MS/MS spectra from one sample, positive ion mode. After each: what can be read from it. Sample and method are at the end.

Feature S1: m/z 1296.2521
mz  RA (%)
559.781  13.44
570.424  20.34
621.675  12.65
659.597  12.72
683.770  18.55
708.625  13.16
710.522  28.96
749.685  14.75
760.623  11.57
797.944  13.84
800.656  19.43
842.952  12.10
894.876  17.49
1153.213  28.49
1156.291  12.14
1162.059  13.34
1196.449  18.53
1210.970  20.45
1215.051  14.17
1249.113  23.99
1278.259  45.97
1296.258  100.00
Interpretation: Tentative composition C84H163N2O6+. Another ion of the same compound would help confirm this. Some main peaks are unassigned, so the spectrum may be mixed. RT 3860 s.

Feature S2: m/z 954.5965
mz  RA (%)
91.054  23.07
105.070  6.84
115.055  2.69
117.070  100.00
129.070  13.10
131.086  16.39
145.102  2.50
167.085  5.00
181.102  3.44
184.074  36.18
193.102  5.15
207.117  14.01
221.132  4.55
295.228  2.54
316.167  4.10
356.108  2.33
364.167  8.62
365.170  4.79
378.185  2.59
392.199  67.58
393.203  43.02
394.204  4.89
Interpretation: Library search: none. Formula: undetermined. By mass alone: 131.086 C10H11+, 129.070 C10H9+, 117.070 C9H9+, 105.070 C8H9+, 91.054 C7H7+. RT 3869 s.

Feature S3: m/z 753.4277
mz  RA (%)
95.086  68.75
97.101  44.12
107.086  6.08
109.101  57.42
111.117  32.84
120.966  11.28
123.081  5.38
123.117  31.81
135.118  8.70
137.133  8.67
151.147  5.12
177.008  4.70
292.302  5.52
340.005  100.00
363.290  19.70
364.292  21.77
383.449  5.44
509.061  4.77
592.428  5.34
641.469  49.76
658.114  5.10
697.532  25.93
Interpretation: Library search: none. Formula: undetermined. By mass alone: 137.133 C10H17+, 123.117 C9H15+, 123.081 C8H11O+, 111.117 C8H15+, 109.101 C8H13+, 107.086 C8H11+, 97.101 C7H13+, 95.086 C7H11+. RT 3871 s.

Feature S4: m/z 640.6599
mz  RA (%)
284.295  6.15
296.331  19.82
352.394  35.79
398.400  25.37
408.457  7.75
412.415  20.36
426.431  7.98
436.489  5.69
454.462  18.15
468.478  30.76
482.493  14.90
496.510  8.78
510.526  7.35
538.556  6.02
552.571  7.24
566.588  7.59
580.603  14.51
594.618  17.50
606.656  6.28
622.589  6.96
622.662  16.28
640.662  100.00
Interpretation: Tentative composition C41H86NO3+. Confidence 0.59. RT 3871 s.
Peak formulas, by exact mass: 640.662: precursor | 594.618: C39H80NO2+ (C2H6O lost) | 580.603: C38H78NO2+ (C3H8O lost) | 566.588: C37H76NO2+ (C4H10O lost) | 552.571: C36H74NO2+ (C5H12O lost) | 538.556: C35H72NO2+ | 510.526: C33H68NO2+ | 496.510: C32H66NO2+ | 482.493: C31H64NO2+ | 468.478: C30H62NO2+ | 454.462: C29H60NO2+ | 436.489: C30H62N+ | 426.431: C27H56NO2+ | 412.415: C26H54NO2+ | 408.457: C28H58N+ | 398.400: C25H52NO2+ | 352.394: C24H50N+ | 296.331: C20H42N+ | 284.295: C18H38NO+

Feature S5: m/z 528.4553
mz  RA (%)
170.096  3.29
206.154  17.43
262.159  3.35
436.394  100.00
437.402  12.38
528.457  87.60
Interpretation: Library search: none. Candidate ion formulas, none certain: C38H58N+ (80% of fragment height). RT 3872 s.

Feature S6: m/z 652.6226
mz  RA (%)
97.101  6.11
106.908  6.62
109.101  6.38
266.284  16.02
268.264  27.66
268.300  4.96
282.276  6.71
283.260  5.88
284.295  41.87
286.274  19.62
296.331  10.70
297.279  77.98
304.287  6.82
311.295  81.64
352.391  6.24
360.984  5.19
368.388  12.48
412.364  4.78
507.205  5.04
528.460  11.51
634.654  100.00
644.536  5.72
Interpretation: Tentative composition C41H82NO4+. Confidence 0.77. RT 3872 s.
Peak formulas, by exact mass: 368.388: C24H50NO+ | 311.295: C20H39O2+ | 297.279: C19H37O2+ | 296.331: C20H42N+ | 286.274: C17H36NO2+ | 284.295: C18H38NO+ | 268.300: C18H38N+ | 268.264: C17H34NO+ | 266.284: C18H36N+ | 109.101: C8H13+ | 97.101: C7H13+

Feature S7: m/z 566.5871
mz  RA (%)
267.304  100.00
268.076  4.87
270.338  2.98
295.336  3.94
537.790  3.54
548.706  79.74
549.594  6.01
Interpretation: The ion is C37H76NO2+. This scan alone may not settle the call. Confidence 0.94. RT 3884 s.
Peak formulas, by exact mass: 267.304: C19H39+

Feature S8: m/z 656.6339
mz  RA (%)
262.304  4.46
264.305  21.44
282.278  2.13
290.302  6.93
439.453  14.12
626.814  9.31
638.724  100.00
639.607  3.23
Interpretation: Tentative composition C44H82NO2+. This scan alone may not settle the call. Some main peaks are unassigned, so the spectrum may be mixed. RT 3884 s.

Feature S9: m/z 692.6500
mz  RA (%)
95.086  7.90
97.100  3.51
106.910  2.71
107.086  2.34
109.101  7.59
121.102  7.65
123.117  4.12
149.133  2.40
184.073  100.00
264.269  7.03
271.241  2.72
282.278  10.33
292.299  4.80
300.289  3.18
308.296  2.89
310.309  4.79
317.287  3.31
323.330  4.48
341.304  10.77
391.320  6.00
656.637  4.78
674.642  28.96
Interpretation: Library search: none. Formula: undetermined. Losses from the precursor: H2O to 674.642. By mass alone: 121.102 C9H13+, 109.101 C8H13+, 95.086 C7H11+. RT 3895 s.

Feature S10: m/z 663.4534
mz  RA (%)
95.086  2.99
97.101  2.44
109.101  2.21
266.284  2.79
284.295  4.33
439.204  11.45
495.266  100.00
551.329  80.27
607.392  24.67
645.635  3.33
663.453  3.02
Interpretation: [M+H]+ of C42H63O4P, probably Tris(2,4-di-tert-butylphenyl)phosphate, CC(C)(C)c1ccc(OP(=O)(Oc2ccc(C(C)(C)C)cc2C(C)(C)C)Oc2ccc(C(C)(C)C)cc2C(C)(C)C)c(C(C)(C)C)c1. Confidence 0.79. RT 3898 s.
Possible structures for C42H63O4P [M+H]+ (probability): Tris(2,4-di-tert-butylphenyl)phosphate, CC(C)(C)c1ccc(OP(=O)(Oc2ccc(C(C)(C)C)cc2C(C)(C)C)Oc2ccc(C(C)(C)C)cc2C(C)(C)C)c(C(C)(C)C)c1 (0.79) | tris(3,5-ditert-butylphenyl) phosphate, CC(C)(C)c1cc(OP(=O)(Oc2cc(C(C)(C)C)cc(C(C)(C)C)c2)Oc2cc(C(C)(C)C)cc(C(C)(C)C)c2)cc(C(C)(C)C)c1 (0.04) | not listed (0.17)
Peak formulas, by exact mass: 663.453: precursor | 607.392: C38H56O4P+ (C4H8 lost) | 551.329: C34H48O4P+ | 495.266: C30H40O4P+ | 439.204: C26H32O4P+

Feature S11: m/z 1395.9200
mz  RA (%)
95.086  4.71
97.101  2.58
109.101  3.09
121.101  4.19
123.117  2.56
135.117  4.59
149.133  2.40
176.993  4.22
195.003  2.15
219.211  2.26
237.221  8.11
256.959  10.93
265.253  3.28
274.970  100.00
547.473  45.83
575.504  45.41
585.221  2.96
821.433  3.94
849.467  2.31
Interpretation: Ion C75H138NaO17P2+, likely [M+Na]+ of C75H138O17P2; structure open. Likely class: Glycerophospholipids. Confidence 0.82. RT 3898 s.
Peak formulas, by exact mass: 274.970: C3H10NaO9P2+ | 256.959: C3H8NaO8P2+ | 237.221: C16H29O+ | 176.993: C3H7NaO5P+ | 135.117: C10H15+ | 121.101: C9H13+ | 95.086: C7H11+

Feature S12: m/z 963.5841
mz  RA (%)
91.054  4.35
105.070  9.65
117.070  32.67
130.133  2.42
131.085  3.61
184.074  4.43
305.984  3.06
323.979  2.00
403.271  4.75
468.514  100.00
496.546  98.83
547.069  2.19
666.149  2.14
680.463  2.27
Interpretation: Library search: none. Formula: undetermined. By mass alone: 117.070 C9H9+, 105.070 C8H9+. RT 3902 s.

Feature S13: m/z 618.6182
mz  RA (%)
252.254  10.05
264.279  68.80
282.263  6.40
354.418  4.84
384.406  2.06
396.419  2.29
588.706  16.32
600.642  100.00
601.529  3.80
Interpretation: The ion is C41H80NO2+. This scan alone may not settle the call. Some main peaks are unassigned, so the spectrum may be mixed. RT 3905 s.

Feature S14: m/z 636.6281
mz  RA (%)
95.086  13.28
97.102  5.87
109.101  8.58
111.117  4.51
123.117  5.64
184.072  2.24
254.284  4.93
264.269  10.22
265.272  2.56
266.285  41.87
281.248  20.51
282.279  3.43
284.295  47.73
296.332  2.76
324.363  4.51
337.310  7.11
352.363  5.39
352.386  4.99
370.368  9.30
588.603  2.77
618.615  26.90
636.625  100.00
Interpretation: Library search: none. Formula: undetermined. By mass alone: 123.117 C9H15+, 111.117 C8H15+, 109.101 C8H13+, 97.102 C7H13+, 95.086 C7H11+. RT 3906 s.

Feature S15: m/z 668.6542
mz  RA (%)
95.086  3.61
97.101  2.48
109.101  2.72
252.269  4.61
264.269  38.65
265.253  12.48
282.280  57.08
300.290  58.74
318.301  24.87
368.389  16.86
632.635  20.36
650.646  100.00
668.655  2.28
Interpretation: Probably Cer 42:0;O3, C42H85NO4, as [M+H]+. Confidence 0.72. RT 3907 s.
Peak formulas, by exact mass: 668.655: precursor | 650.646: C42H84NO3+ (H2O lost) | 632.635: C42H82NO2+ (2 H2O lost) | 368.389: C24H50NO+ | 318.301: C18H40NO3+ | 300.290: C18H38NO2+ | 282.280: C18H36NO+ | 265.253: C18H33O+ | 264.269: C18H34N+ | 252.269: C17H34N+

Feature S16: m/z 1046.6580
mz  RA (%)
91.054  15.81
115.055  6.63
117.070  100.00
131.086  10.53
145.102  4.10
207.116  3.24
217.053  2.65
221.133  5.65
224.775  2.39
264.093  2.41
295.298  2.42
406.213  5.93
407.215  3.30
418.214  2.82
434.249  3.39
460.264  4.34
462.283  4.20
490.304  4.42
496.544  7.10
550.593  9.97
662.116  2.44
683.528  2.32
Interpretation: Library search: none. Formula: undetermined. By mass alone: 131.086 C10H11+, 117.070 C9H9+, 115.055 C9H7+, 91.054 C7H7+. RT 3911 s.

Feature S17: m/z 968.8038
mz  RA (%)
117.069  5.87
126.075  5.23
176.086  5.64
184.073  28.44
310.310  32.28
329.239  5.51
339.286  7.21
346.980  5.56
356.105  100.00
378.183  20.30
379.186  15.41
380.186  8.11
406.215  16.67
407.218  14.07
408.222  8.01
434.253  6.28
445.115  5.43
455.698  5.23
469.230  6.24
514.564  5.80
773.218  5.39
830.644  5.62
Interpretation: Tentative composition C57H111NO8P+. This scan alone may not settle the call. RT 3915 s.

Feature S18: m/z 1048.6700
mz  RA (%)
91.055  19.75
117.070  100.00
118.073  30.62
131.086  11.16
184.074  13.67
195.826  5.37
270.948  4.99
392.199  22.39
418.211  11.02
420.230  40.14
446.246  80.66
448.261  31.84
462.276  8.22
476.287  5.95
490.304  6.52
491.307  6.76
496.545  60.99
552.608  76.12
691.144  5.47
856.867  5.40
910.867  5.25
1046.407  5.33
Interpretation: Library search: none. Formula: undetermined. By mass alone: 131.086 C10H11+, 117.070 C9H9+, 91.055 C7H7+. RT 3919 s.

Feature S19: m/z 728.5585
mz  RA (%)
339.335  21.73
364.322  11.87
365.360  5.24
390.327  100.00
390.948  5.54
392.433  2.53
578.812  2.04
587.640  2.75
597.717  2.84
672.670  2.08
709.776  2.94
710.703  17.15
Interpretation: Ion C41H79NO7P+, likely [M+H]+ of C41H78NO7P; structure open. This scan alone may not settle the call. Confidence 0.93. RT 3922 s.
Peak formulas, by exact mass: 364.322: C23H42NO2+

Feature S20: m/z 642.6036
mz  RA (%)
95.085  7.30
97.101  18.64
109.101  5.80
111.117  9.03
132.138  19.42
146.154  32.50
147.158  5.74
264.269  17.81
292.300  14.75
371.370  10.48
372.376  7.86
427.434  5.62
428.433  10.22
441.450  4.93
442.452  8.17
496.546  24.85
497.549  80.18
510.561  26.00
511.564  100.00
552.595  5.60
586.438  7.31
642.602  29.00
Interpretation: Tentative composition C39H80NO5+. RT 3931 s.

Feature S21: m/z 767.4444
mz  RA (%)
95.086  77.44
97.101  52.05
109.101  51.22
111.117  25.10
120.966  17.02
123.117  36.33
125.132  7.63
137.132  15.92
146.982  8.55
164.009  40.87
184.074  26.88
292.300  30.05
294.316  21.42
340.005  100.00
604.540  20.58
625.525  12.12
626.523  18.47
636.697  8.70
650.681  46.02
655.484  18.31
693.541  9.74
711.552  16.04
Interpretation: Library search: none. Formula: undetermined. By mass alone: 137.132 C10H17+, 125.132 C9H17+, 123.117 C9H15+, 111.117 C8H15+, 109.101 C8H13+, 97.101 C7H13+, 95.086 C7H11+. RT 3932 s.

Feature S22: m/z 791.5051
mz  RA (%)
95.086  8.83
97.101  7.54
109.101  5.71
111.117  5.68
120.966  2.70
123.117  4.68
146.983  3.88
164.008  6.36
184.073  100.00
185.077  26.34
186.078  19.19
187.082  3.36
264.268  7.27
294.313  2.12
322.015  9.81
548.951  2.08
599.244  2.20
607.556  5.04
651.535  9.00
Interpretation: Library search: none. Formula: undetermined. By mass alone: 111.117 C8H15+, 109.101 C8H13+, 97.101 C7H13+, 95.086 C7H11+. RT 3938 s.

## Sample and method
Species: Homo sapiens
Mass spectrometer: LTQ Orbitrap Velos
Material: primary human airway epithelial cells
Treatment: mock infection
Time: 36 h
Method: lipidomics, positive mode, LC-MS/MS, LTQ Orbitrap Velos
Extract: MPLEx chloroform/methanol, lipid phase
Dataset: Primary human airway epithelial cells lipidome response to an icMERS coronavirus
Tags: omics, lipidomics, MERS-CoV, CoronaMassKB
